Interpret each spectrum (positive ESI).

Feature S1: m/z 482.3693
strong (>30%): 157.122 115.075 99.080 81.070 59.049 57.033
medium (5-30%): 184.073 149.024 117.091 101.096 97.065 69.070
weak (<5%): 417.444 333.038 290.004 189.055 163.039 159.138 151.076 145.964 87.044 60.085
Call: C24H52NO8+; most likely C24H48O8 as [M+NH4]+. No structure assigned. Class: Organooxygen compounds. (p = 0.88). Retention 16.5 min.
Chance of each structure for C24H48O8 [M+NH4]+: C=CCOCC(C)OCC(C)OCC(C)OCC(C)OCC(C)OCC(C)OCC(C)O (in silico) 0.22; none of these 0.78

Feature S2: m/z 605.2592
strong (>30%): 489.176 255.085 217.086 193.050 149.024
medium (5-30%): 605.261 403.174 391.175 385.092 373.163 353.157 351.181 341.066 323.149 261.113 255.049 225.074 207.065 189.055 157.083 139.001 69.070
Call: C29H42NaO12+; most likely C29H42O12 as [M+Na]+. No structure assigned. This scan alone may not settle the call. (p = 0.81). Retention 16.5 min.

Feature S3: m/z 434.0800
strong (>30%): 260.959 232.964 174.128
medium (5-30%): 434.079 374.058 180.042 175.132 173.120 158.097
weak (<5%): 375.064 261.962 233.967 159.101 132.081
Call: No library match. No formula scored well. Mass differences fit C2H4O2 to 374.058. By mass alone: 174.128 C12H16N+, 158.097 C11H12N+. Retention 16.5 min.

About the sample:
Source given for the study: environmental samples
Acquired on: Q Exactive
Study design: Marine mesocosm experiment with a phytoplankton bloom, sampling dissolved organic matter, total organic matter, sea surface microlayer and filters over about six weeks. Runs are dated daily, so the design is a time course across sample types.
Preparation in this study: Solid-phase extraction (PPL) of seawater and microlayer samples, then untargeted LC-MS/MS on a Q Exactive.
Material: total organic matter
Setting: seaspray mesocosm
Extract: solid-phase extraction (PPL)
Dataset: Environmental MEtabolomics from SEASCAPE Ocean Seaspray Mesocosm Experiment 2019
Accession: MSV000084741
